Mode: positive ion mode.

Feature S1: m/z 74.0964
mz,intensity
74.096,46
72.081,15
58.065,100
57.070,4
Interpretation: C4H12N+; most likely C4H11N as [M+H]+. No structure assigned. (p = 0.98). Retention 804 s.
Possible structures for C4H11N [M+H]+ (probability): N,N-Dimethylethylamine, CCN(C)C (0.27); Diethylamine, CCNCC (0.17); other (0.56)
Fragment ions: 58.065 C3H8N+; 74.096 precursor

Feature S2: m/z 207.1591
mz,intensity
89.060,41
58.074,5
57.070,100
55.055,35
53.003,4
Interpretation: [M+H]+ of C10H22O4; best candidate, uncertain: Triethylene glycol monobutyl ether, CCCCOCCOCCOCCO. Likely class: Organooxygen compounds. (p = 0.58). Retention 809 s.
Possible structures for C10H22O4 [M+H]+ (probability): Triethylene glycol monobutyl ether, CCCCOCCOCCOCCO (0.58); other (0.42)
Fragment ions: 53.003 C3HO+; 55.055 C4H7+; 57.070 C4H9+; 89.060 C4H9O2+

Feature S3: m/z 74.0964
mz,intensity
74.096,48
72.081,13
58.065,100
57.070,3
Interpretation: C4H12N+; most likely C4H11N as [M+H]+. No structure assigned. (p = 0.98). Retention 826 s.
Possible structures for C4H11N [M+H]+ (probability): N,N-Dimethylethylamine, CCN(C)C (0.27); Diethylamine, CCNCC (0.17); other (0.56)
Fragment ions: 58.065 C3H8N+; 74.096 precursor

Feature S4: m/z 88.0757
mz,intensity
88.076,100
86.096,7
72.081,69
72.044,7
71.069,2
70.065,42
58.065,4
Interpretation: The ion is C4H10NO+. Retention 832 s.

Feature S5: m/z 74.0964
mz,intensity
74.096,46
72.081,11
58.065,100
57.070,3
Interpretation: C4H12N+; most likely C4H11N as [M+H]+. No structure assigned. Likely class: Organonitrogen compounds. (p = 0.98). Retention 842 s.
Possible structures for C4H11N [M+H]+ (probability): N,N-Dimethylethylamine, CCN(C)C (0.27); Diethylamine, CCNCC (0.17); other (0.56)
Fragment ions: 58.065 C3H8N+; 74.096 precursor

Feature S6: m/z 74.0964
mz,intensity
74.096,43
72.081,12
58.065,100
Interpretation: C4H12N+; most likely C4H11N as [M+H]+. No structure assigned. Likely class: Organonitrogen compounds. (p = 0.98). Retention 854 s.
Possible structures for C4H11N [M+H]+ (probability): N,N-Dimethylethylamine, CCN(C)C (0.27); Diethylamine, CCNCC (0.17); other (0.56)
Fragment ions: 58.065 C3H8N+; 74.096 precursor

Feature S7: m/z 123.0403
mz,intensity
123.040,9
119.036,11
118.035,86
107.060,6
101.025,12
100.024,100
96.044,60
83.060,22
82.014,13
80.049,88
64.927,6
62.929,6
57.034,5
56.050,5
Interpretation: Small ions: 57.034 C3H5O+, 56.050 C3H6N+. Retention 883 s.

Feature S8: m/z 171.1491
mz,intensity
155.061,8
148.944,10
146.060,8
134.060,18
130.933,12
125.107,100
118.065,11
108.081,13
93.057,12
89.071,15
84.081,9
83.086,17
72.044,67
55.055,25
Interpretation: C9H19N2O+; most likely C9H18N2O as [M+H]+. No structure assigned. (p = 0.77). Retention 892 s.
Fragment ions: 55.055 C4H7+; 72.044 C3H6NO+; 83.086 C6H11+; 84.081 C5H10N+; 89.071 C3H9N2O+; 93.057 C6H7N+•; 108.081 C7H10N+; 125.107 C7H13N2+

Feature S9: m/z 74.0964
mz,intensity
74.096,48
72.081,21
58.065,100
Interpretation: C4H12N+; most likely C4H11N as [M+H]+. No structure assigned. (p = 0.98). Retention 923 s.
Possible structures for C4H11N [M+H]+ (probability): N,N-Dimethylethylamine, CCN(C)C (0.27); Diethylamine, CCNCC (0.17); other (0.56)
Fragment ions: 58.065 C3H8N+; 74.096 precursor

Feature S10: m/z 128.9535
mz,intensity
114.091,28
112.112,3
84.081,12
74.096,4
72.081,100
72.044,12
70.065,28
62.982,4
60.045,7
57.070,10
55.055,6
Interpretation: No confident match or formula. Retention 925 s.

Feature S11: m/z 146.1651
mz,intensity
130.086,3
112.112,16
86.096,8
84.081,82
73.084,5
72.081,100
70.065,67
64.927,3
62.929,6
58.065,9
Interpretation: Likely spermidine, NCCCCNCCCN or a close isomer (C7H19N3, [M+H]+). Likely class: Organonitrogen compounds. (p = 0.76). Retention 929 s.
Possible structures for C7H19N3 [M+H]+ (probability): spermidine, NCCCCNCCCN (0.43); other (0.57)
Fragment ions: 58.065 C3H8N+; 70.065 C4H8N+; 72.081 C4H10N+; 86.096 C5H12N+

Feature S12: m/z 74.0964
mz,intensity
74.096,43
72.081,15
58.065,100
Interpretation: C4H12N+; most likely C4H11N as [M+H]+. No structure assigned. (p = 0.98). Retention 934 s.
Possible structures for C4H11N [M+H]+ (probability): N,N-Dimethylethylamine, CCN(C)C (0.27); Diethylamine, CCNCC (0.17); other (0.56)
Fragment ions: 58.065 C3H8N+; 74.096 precursor

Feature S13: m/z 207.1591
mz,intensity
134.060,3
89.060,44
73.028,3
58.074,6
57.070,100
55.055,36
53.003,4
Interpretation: [M+H]+ of C10H22O4; best candidate, uncertain: Triethylene glycol monobutyl ether, CCCCOCCOCCOCCO. Likely class: Organooxygen compounds. (p = 0.58). Retention 939 s.
Possible structures for C10H22O4 [M+H]+ (probability): Triethylene glycol monobutyl ether, CCCCOCCOCCOCCO (0.58); other (0.42)
Fragment ions: 55.055 C4H7+; 57.070 C4H9+; 89.060 C4H9O2+

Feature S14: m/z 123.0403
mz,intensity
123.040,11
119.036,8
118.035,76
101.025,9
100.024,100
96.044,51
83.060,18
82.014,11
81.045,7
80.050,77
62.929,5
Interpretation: No confident match or formula. Retention 941 s.

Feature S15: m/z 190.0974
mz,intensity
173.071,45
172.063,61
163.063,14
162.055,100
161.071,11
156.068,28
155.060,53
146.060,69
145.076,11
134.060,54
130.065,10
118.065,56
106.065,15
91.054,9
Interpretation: Ion formula probably C10H12N3O+. (p = 0.89). Retention 982 s.
Fragment ions: 91.054 C7H7+; 106.065 C7H8N+; 118.065 C8H8N+; 130.065 C9H8N+; 134.060 C8H8NO+; 145.076 C9H9N2+; 146.060 C9H8NO+; 155.060 C10H7N2+; 156.068 C10H8N2+•; 161.071 C9H9N2O+; 172.063 C10H8N2O+•; 173.071 C10H9N2O+

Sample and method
Sample origin: Escherichia coli
Instrument: Exactive (Thermo Scientific)
Title: MetaboLights MTBLS464 - GNPS Untargeted Metabolomics To Ascertain Antibiotic Modes of Action
Accession: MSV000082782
